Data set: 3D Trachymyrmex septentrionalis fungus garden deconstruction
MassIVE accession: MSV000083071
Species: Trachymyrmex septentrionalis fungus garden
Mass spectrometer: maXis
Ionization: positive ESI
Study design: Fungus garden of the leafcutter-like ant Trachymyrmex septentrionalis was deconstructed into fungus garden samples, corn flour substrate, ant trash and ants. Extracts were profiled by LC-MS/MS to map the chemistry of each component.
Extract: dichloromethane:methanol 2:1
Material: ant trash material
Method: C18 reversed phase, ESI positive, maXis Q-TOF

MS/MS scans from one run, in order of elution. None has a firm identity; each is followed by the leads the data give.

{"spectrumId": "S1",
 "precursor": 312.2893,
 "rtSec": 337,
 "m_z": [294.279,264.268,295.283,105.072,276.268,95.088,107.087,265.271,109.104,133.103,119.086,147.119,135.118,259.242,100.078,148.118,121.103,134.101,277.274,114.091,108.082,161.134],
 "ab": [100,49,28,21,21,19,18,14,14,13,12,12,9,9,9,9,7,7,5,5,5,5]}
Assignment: Tentatively the lipid SPB 19:2;O2 (C19H37NO2, [M+H]+). (p = 0.82).
Peak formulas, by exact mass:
  294.279 C19H36NO+
  276.268 C19H34N+
  264.268 C18H34N+
  259.242 C19H31+
  161.134 C12H17+
  135.118 C10H15+
  133.103 C10H13+
  119.086 C9H11+
  114.091 C6H12NO+
  108.082 C7H10N+

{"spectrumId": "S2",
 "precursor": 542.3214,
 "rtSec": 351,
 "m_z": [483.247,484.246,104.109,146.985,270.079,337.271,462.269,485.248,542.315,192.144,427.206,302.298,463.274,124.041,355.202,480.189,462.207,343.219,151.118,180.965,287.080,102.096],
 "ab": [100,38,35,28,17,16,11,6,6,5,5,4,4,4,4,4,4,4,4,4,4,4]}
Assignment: Ion formula probably C26H50NNaO7P+. Class: Glycerophospholipids. (p = 0.70).
Peak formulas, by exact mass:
  484.246 C22H40NNaO7P+
  483.247 C23H41NaO7P+
  337.271 C19H38NaO3+
  146.985 C4H4O4P+

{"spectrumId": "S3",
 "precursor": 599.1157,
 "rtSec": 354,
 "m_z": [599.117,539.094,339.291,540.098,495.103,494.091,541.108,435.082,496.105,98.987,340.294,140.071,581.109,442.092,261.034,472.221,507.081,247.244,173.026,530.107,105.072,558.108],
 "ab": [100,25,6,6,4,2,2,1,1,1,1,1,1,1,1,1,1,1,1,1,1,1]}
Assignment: Ion formula probably C30H24NaO12+. (p = 0.88).
Peak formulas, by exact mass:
  599.117 C30H24NaO12+ (precursor)
  539.094 C28H20NaO10+
  495.103 C27H20NaO8+

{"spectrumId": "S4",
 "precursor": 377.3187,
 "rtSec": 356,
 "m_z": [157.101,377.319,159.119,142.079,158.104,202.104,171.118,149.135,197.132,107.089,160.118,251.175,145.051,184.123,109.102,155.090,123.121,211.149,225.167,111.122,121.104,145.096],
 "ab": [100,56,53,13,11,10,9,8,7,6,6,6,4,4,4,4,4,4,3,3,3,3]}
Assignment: Ion formula probably C28H41+. This scan alone may not settle the call. (p = 0.73).
Peak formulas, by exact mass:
  377.319 C28H41+ (precursor)
  197.132 C15H17+
  171.118 C13H15+
  157.101 C12H13+
  142.079 C11H10+•

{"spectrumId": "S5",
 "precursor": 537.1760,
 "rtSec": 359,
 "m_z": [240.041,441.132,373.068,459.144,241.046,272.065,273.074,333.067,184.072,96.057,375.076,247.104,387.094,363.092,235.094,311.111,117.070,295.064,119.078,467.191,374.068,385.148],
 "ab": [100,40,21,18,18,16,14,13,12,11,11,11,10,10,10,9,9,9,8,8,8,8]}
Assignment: Small ions: 117.070 C9H9+. No formula scored well. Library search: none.

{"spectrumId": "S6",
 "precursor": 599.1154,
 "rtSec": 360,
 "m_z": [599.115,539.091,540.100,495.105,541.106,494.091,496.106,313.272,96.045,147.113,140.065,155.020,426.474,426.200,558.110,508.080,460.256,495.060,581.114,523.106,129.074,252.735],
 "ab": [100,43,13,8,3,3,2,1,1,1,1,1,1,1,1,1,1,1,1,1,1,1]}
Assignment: Ion formula probably C30H24NaO12+. This scan alone may not settle the call.

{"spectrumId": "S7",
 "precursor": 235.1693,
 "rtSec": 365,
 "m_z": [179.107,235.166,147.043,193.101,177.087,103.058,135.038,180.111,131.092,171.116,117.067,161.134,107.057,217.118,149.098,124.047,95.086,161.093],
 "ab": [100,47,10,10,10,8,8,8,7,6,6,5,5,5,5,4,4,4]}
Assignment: Likely formula C15H22O2 ([M+H]+, ion C15H23O2+). (p = 0.75).
Peak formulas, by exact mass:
  179.107 C11H15O2+
  161.134 C12H17+
  95.086 C7H11+

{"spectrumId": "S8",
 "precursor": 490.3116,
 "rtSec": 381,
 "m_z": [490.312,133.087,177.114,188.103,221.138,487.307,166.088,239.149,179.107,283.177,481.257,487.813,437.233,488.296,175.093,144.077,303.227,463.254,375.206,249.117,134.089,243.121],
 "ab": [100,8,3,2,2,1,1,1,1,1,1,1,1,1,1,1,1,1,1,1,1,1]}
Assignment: Small ions: 144.077 C5H10N3O2+, 133.087 C6H13O3+. Possible markers: 133.087 (polyethylene glycol unit). No formula scored well. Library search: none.

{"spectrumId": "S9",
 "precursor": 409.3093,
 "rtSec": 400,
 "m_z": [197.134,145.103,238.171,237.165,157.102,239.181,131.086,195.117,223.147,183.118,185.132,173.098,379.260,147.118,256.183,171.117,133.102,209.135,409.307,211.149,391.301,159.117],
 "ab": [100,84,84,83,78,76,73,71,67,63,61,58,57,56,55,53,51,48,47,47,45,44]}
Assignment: Ion formula probably C28H41O2+. (p = 0.79).
Peak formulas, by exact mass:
  409.307 C28H41O2+ (precursor)
  391.301 C28H39O+
  256.183 C18H24O+•
  239.181 C18H23+
  238.171 C18H22+•
  237.165 C18H21+
  211.149 C16H19+
  197.134 C15H17+
  195.117 C15H15+
  183.118 C14H15+
  173.098 C12H13O+
  171.117 C13H15+
  159.117 C12H15+
  157.102 C12H13+
  147.118 C11H15+
  133.102 C10H13+
  131.086 C10H11+

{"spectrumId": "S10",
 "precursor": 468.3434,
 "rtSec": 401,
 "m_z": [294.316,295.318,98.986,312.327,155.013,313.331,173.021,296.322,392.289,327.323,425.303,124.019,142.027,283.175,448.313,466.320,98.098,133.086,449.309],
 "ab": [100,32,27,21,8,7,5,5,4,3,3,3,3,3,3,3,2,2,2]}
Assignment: Tentatively the lipid LPE O-18:0 (C23H50NO6P, [M+H]+). (p = 0.65).
Peak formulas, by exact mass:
  312.327 C20H42NO+
  294.316 C20H40N+
  173.021 C3H10O6P+

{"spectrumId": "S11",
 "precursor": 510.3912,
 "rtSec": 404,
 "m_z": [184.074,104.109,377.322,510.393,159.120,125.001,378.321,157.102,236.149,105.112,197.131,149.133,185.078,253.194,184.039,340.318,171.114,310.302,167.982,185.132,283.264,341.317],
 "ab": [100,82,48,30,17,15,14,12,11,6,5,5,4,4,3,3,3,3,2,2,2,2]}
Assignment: Tentatively the lipid LPC O-18:0 (C26H56NO6P, [M+H]+). (p = 0.66).
Peak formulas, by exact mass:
  510.393 C26H57NO6P+ (precursor)
  197.131 C8H22O3P+
  184.074 C5H15NO4P+
  157.102 C12H13+
  149.133 C11H17+
  125.001 C2H6O4P+

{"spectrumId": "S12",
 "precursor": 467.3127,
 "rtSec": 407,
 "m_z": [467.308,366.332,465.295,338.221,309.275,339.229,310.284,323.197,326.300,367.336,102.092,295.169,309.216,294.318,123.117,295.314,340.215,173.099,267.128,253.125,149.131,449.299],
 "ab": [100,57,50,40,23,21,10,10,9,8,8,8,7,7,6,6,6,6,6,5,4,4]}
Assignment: Small ions: 123.117 C9H15+, 102.092 C5H12NO+. No formula scored well. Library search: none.

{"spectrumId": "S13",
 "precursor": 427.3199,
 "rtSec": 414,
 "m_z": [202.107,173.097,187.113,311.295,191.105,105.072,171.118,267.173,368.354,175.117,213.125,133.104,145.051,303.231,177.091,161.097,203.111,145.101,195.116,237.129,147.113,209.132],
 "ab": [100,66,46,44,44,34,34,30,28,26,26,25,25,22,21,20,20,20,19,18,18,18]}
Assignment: Ion formula probably C28H43O3+.

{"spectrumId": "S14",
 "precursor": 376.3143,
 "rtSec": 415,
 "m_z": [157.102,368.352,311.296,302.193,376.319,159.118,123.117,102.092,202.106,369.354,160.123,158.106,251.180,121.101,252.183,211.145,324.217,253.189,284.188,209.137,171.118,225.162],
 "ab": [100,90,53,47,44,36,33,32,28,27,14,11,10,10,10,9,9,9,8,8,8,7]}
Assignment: Small ions: 171.118 C13H15+, 159.118 C12H15+, 157.102 C12H13+, 123.117 C9H15+, 121.101 C9H13+, 102.092 C5H12NO+. No formula scored well. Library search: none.

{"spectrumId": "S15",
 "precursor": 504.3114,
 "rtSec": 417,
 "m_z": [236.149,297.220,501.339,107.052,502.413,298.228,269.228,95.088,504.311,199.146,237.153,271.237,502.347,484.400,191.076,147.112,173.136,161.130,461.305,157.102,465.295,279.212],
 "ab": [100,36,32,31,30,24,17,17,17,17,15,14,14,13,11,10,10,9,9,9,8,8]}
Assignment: Ion formula C32H42NO4+; adduct and structure open. This scan alone may not settle the call. Much of the strong signal is not assigned to this ion.

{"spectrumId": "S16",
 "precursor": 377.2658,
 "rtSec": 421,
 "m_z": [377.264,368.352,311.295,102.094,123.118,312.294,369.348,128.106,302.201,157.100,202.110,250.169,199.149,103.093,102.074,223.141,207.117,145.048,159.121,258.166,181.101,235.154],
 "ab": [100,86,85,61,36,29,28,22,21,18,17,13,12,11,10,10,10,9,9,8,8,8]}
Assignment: Small ions: 123.118 C9H15+. No formula scored well. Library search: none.

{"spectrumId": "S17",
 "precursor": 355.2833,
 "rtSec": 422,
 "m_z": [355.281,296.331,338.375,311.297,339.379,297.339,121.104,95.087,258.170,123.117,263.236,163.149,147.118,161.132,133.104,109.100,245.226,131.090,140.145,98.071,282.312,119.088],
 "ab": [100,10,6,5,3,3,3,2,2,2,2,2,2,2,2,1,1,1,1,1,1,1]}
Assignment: Small ions: 163.149 C12H19+, 147.118 C11H15+, 123.117 C9H15+. No formula scored well. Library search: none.

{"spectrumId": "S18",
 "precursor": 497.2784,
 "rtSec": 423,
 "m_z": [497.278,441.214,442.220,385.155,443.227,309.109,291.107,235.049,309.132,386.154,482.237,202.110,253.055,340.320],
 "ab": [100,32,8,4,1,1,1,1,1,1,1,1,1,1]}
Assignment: Ion formula probably C24H41N4O5S+. This scan alone may not settle the call.

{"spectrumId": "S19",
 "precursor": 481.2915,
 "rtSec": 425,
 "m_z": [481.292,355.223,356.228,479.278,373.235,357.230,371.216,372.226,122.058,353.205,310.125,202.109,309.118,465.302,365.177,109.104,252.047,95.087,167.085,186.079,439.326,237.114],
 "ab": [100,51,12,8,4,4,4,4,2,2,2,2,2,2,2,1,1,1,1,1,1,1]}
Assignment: Ion formula probably C28H42NaO5+. This scan alone may not settle the call.

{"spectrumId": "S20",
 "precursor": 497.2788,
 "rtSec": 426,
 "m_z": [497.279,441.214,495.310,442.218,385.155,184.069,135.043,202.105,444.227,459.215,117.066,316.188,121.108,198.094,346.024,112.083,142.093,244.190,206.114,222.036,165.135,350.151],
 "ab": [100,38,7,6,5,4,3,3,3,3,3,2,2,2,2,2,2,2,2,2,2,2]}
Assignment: Ion formula probably C24H41N4O5S+. This scan alone may not settle the call.

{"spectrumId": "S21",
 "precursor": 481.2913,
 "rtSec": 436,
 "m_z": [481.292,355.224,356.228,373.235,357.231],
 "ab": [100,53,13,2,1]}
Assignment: Likely formula C28H42O5 ([M+Na]+, ion C28H42NaO5+). (p = 0.79).
Ranked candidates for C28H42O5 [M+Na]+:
  Chaxine B, CC(C)C(C)C=CC(C)C1CCC2C(=CC(=O)OC3(C)CCC(O)CC3=O)C(=O)CCC21C 30%
  CC(C)C(C)C=CC(C)C1CCC2C(=CC(=O)OC3CCC(C)(O)C(=O)C3)C(=O)CCC21C 3%
  something else 67%
Peak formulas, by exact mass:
  481.292 C28H42NaO5+ (precursor)
  355.224 C21H32NaO3+

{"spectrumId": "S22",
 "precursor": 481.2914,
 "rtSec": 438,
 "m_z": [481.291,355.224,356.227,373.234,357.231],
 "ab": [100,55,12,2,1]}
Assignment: Likely formula C28H42O5 ([M+Na]+, ion C28H42NaO5+). This scan alone may not settle the call. (p = 0.74).
Ranked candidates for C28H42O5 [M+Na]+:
  Chaxine B, CC(C)C(C)C=CC(C)C1CCC2C(=CC(=O)OC3(C)CCC(O)CC3=O)C(=O)CCC21C 29%
  something else 71%
Peak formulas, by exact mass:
  481.291 C28H42NaO5+ (precursor)
  355.224 C21H32NaO3+
